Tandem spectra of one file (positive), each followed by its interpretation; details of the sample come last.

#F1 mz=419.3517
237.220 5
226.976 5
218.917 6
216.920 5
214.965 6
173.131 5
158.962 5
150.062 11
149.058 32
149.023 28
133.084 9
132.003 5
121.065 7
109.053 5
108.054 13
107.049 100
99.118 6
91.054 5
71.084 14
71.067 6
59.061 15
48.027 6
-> Composition C27H47O3+; not identified further. A better scan would help confirm this. Eluted at 23.2 min.

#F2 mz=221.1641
160.076 4
130.084 5
129.068 5
125.060 10
123.079 6
93.069 12 C7H9+
92.058 7
91.075 10
91.054 100 C7H7+
84.082 7
65.037 5
45.034 4 C2H5O+
-> Tentative composition C13H21N2O+. A better scan would help confirm this. Estimated probability 0.87. Eluted at 23.3 min.

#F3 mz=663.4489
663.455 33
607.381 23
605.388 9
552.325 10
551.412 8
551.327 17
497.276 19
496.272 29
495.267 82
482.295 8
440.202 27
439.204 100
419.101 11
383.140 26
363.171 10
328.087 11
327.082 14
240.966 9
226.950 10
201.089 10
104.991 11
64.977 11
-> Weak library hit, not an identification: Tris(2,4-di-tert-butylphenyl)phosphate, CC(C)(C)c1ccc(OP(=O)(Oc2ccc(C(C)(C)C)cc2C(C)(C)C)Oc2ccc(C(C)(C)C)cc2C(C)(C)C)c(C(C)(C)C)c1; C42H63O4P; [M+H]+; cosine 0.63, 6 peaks. Formula: undetermined. Eluted at 23.6 min.

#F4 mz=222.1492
188.113 5
162.127 4 C11H16N+ (loss of C2H4O2)
160.110 4
151.150 7
149.027 4
137.140 4
129.102 12
125.059 4 C7H9O2+ (loss of C6H11N)
123.100 4
122.083 7
120.057 5
92.059 6
91.095 4
91.054 100 C7H7+
86.121 7
86.096 8 C5H12N+
79.053 7
73.027 12 C3H5O2+
45.032 5
-> Tentative composition C13H20NO2+. Estimated probability 0.57. Eluted at 23.7 min.

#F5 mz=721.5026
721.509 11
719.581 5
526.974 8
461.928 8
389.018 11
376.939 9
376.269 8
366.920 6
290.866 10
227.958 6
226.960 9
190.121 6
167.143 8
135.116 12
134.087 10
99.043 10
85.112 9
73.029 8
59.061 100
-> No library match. Formula: undetermined. Small ions: 135.116 C10H15+, 73.029 C3H5O2+, 59.061 C2H7N2+. Eluted at 23.7 min.

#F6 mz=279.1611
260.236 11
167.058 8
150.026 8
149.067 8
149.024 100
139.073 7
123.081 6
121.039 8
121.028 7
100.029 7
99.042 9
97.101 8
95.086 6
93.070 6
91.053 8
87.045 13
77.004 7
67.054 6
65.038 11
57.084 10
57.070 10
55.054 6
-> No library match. Tentative formulas, best first: C13H27O4S+ (score 0.12, explains 56%). Small ions: 123.081 C8H11O+, 97.101 C7H13+, 95.086 C7H11+, 93.070 C7H9+, 91.053 C7H7+, 87.045 C4H7O2+, 67.054 C5H7+, 65.038 C5H5+, 57.070 C4H9+, 55.054 C4H7+. Eluted at 23.7 min.

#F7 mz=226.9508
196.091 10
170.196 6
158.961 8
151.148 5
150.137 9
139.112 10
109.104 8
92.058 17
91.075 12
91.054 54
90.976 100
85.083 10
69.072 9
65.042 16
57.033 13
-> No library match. Formula: undetermined. Eluted at 23.8 min.

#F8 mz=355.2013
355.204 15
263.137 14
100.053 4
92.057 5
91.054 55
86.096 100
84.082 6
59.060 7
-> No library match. Formula: undetermined. Small ions: 91.054 C7H7+, 86.096 C5H12N+, 59.060 C2H7N2+. Eluted at 23.8 min.

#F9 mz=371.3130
369.216 7
367.259 8
263.140 10
257.228 7
178.006 7
173.082 9
172.097 8
161.081 9 C7H13O4+
147.061 15
129.075 10
129.054 100 C6H9O3+
127.108 11
126.062 9
111.041 20
91.054 15 C7H7+
83.049 13 C5H7O+
81.070 12 C6H9+
79.056 5
72.092 9
71.087 8
59.059 9
55.057 11
-> Composition C22H43O4+; not identified further. A better scan would help confirm this. Estimated probability 0.92. Eluted at 23.9 min.

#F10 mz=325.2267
325.229 17 C21H29N2O+ (precursor)
233.163 20 C14H21N2O+ (loss of C7H8)
189.055 4
158.100 5
149.060 4
137.065 5
135.101 4
123.079 5
122.093 5
116.996 6
98.984 38
92.059 9
91.054 100 C7H7+ benzyl/tropylium
86.096 52 C5H12N+
84.081 8 C5H10N+
80.972 4
77.037 5
77.006 5
69.070 5 C5H9+
65.039 6 C5H5+
-> [M]+ of C21H29N2O, probably Denatonium, CC[N+](CC)(CC(=O)Nc1c(C)cccc1C)Cc1ccccc1. Estimated probability 0.86. Eluted at 24.0 min.
Ranked candidates for C21H29N2O [M]+: Denatonium, CC[N+](CC)(CC(=O)Nc1c(C)cccc1C)Cc1ccccc1 (86%); something else (14%)

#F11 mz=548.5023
529.367 15
419.350 14 C27H47O3+
417.324 11
407.199 12
375.369 9
331.207 8
265.123 15
241.163 10
229.046 9
221.117 10 C13H17O3+
209.120 11
205.120 9
167.084 9 C13H11+
149.059 21 C9H9O2+
123.083 16
107.049 100 C7H7O+
95.086 13 C7H11+
85.102 9
82.945 9
81.070 15 C6H9+
71.085 11 C5H11+
59.940 12
-> Tentative composition C35H66NO3+. Estimated probability 0.80. Eluted at 24.2 min.
Ranked candidates for C35H62O3 [M+NH4]+: 3-(4-hydroxyphenyl)propyl hexacosanoate, CCCCCCCCCCCCCCCCCCCCCCCCCC(=O)OCCCc1ccc(O)cc1 (14%); Irganox 1076, CCCCCCCCCCCCCCCCCCOC(=O)CCc1cc(C(C)(C)C)c(O)c(C(C)(C)C)c1 (12%); hexacosyl 3-(4-hydroxyphenyl)propanoate, CCCCCCCCCCCCCCCCCCCCCCCCCCOC(=O)CCc1ccc(O)cc1 (10%); 2-(4-nonylphenoxy)ethyl octadecanoate, CCCCCCCCCCCCCCCCCC(=O)OCCOc1ccc(CCCCCCCCC)cc1 (7%); something else (57%)

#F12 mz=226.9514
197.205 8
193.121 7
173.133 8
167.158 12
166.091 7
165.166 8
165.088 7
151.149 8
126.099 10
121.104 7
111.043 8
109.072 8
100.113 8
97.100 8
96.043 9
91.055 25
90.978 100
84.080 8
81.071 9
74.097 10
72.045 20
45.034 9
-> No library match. Formula: undetermined. Eluted at 24.2 min.

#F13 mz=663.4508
663.451 32 C42H64O4P+ (precursor)
607.389 28 C38H56O4P+ (loss of C4H8)
552.338 14 C34H49O4P+•
551.333 14
496.271 32
495.268 100 C30H40O4P+
461.118 11
440.219 15
439.201 84 C26H32O4P+
384.136 13
383.145 45
327.070 10
307.111 10 C23H15O+
303.187 10
289.139 10
276.913 10
255.232 14
240.964 18
172.977 9
147.115 17
80.945 12
57.069 12 C4H9+
-> Likely formula C42H63O4P ([M+H]+, ion C42H64O4P+). Likely class: Organic phosphoric acids and derivatives. Estimated probability 0.71. Eluted at 24.2 min.
Ranked candidates for C42H63O4P [M+H]+: Tris(2,4-di-tert-butylphenyl)phosphate, CC(C)(C)c1ccc(OP(=O)(Oc2ccc(C(C)(C)C)cc2C(C)(C)C)Oc2ccc(C(C)(C)C)cc2C(C)(C)C)c(C(C)(C)C)c1 (21%); tris(2,6-ditert-butylphenyl) phosphate, CC(C)(C)c1cccc(C(C)(C)C)c1OP(=O)(Oc1c(C(C)(C)C)cccc1C(C)(C)C)Oc1c(C(C)(C)C)cccc1C(C)(C)C (6%); tris(2,5-ditert-butylphenyl) phosphate, CC(C)(C)c1ccc(C(C)(C)C)c(OP(=O)(Oc2cc(C(C)(C)C)ccc2C(C)(C)C)Oc2cc(C(C)(C)C)ccc2C(C)(C)C)c1 (4%); tris(2,3-ditert-butylphenyl) phosphate, CC(C)(C)c1cccc(OP(=O)(Oc2cccc(C(C)(C)C)c2C(C)(C)C)Oc2cccc(C(C)(C)C)c2C(C)(C)C)c1C(C)(C)C (4%); something else (65%)

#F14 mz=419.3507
226.950 5
216.923 4
171.115 4
167.071 5
149.058 5
149.023 11
107.049 100 C7H7O+
86.108 4
85.100 9
79.883 5
71.085 13 C5H11+
57.073 4
-> Likely formula C27H46O3 ([M+H]+, ion C27H47O3+). A better scan would help confirm this. Estimated probability 0.91. Eluted at 24.3 min.
Ranked candidates for C27H46O3 [M+H]+: octadecyl 3-(4-hydroxyphenyl)propanoate, CCCCCCCCCCCCCCCCCCOC(=O)CCc1ccc(O)cc1 (39%); something else (61%)

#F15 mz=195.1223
134.094 5
123.077 8
122.071 7
111.096 11
111.078 9
109.103 6
109.078 7
109.062 15
105.032 8
95.085 8 C7H11+
85.067 9
85.029 9 C4H5O2+
68.997 8 C3HO2+
59.050 11 C3H7O+
58.077 12
46.036 8
45.034 100 C2H5O+
-> Tentative composition C8H19O5+. Estimated probability 0.70. Eluted at 24.3 min.
Ranked candidates for C8H18O5 [M+H]+: octane-1,2,3,4,8-pentol, OCCCCC(O)C(O)C(O)CO (11%); something else (89%)

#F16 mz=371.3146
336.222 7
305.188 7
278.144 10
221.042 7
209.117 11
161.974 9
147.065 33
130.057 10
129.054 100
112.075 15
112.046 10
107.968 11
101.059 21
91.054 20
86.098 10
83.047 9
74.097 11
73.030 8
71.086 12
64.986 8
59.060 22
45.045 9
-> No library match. Formula: undetermined. Small ions: 91.054 C7H7+, 74.097 C4H12N+, 71.086 C5H11+, 59.060 C2H7N2+. Eluted at 24.4 min.

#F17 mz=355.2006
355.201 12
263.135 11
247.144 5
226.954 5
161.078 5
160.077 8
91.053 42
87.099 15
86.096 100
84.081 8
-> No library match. Formula: undetermined. Small ions: 91.053 C7H7+, 86.096 C5H12N+, 84.081 C5H10N+. Eluted at 24.5 min.

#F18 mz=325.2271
325.227 13 C21H29N2O+ (precursor)
265.126 6
235.171 5
233.166 19
194.123 4
175.075 5
174.992 5
140.118 5
135.081 5 C9H11O+
134.098 5
116.993 6
109.100 5 C8H13+
107.966 8
101.060 6
98.984 28
97.036 5
91.054 90 C7H7+ benzyl/tropylium
86.096 100 C5H12N+
-> [M]+ of C21H29N2O, probably Denatonium, CC[N+](CC)(CC(=O)Nc1c(C)cccc1C)Cc1ccccc1. A better scan would help confirm this. Estimated probability 0.77. Eluted at 24.5 min.
Ranked candidates for C21H29N2O [M]+: Denatonium, CC[N+](CC)(CC(=O)Nc1c(C)cccc1C)Cc1ccccc1 (77%); something else (23%)

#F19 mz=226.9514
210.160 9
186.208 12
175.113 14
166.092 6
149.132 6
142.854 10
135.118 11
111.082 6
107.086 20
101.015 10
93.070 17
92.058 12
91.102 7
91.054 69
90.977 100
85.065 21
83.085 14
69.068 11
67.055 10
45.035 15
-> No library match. Formula: undetermined. Eluted at 24.6 min.

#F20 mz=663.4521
663.460 32 C42H64O4P+ (precursor)
608.405 9
607.398 29
553.345 7 C34H50O4P+
551.327 9 C34H48O4P+
496.267 23
495.267 100 C30H40O4P+
440.194 9
439.205 41 C26H32O4P+
404.906 7
383.142 14 C22H24O4P+
363.176 12 C27H23O+
254.171 9
251.104 7
226.951 17
212.097 7
199.160 9
177.089 7
137.096 10 C9H13O+
81.069 7 C6H9+
59.066 10
57.071 14
-> [M+H]+ of C42H63O4P; a weak lead is Tris(2,4-di-tert-butylphenyl)phosphate, CC(C)(C)c1ccc(OP(=O)(Oc2ccc(C(C)(C)C)cc2C(C)(C)C)Oc2ccc(C(C)(C)C)cc2C(C)(C)C)c(C(C)(C)C)c1 or something close to it. Estimated probability 0.58. Eluted at 24.9 min.
Ranked candidates for C42H63O4P [M+H]+: Tris(2,4-di-tert-butylphenyl)phosphate, CC(C)(C)c1ccc(OP(=O)(Oc2ccc(C(C)(C)C)cc2C(C)(C)C)Oc2ccc(C(C)(C)C)cc2C(C)(C)C)c(C(C)(C)C)c1 (14%); tris(2,3-ditert-butylphenyl) phosphate, CC(C)(C)c1cccc(OP(=O)(Oc2cccc(C(C)(C)C)c2C(C)(C)C)Oc2cccc(C(C)(C)C)c2C(C)(C)C)c1C(C)(C)C (8%); CC(C)(C)c1cc(OP(=O)(Oc2ccc(C(C)(C)C)cc2C(C)(C)C)Oc2ccc(C(C)(C)C)cc2C(C)(C)C)cc(C(C)(C)C)c1 (4%); tris(2,6-ditert-butylphenyl) phosphate, CC(C)(C)c1cccc(C(C)(C)C)c1OP(=O)(Oc1c(C(C)(C)C)cccc1C(C)(C)C)Oc1c(C(C)(C)C)cccc1C(C)(C)C (4%); something else (70%)

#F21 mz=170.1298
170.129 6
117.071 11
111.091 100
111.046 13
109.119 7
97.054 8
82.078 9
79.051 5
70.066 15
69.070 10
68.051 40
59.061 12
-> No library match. Formula: undetermined. Small ions: 111.091 C6H11N2+, 70.066 C4H8N+, 69.070 C5H9+, 59.061 C2H7N2+. Eluted at 25.0 min.

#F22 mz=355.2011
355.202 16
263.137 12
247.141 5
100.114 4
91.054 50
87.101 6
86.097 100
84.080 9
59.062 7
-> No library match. Formula: undetermined. Small ions: 91.054 C7H7+, 86.097 C5H12N+, 84.080 C5H10N+. Eluted at 25.1 min.

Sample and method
Organism: Nepenthes x ventrata
MS platform: Bruker Daltonics maXis series
Preparation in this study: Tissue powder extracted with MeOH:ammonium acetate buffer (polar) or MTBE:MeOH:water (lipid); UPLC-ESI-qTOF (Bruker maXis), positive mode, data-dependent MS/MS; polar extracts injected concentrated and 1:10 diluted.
Method: diluted 1:10 injection, positive mode
Time: 72 h
Treatment: untreated (no prey)
Material: leaf blade
Extract: non-polar (MTBE)
Project: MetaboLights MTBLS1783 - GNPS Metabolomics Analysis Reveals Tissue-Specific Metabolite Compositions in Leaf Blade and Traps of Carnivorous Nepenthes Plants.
Keywords: GNPS Metabolomics MetaboLights
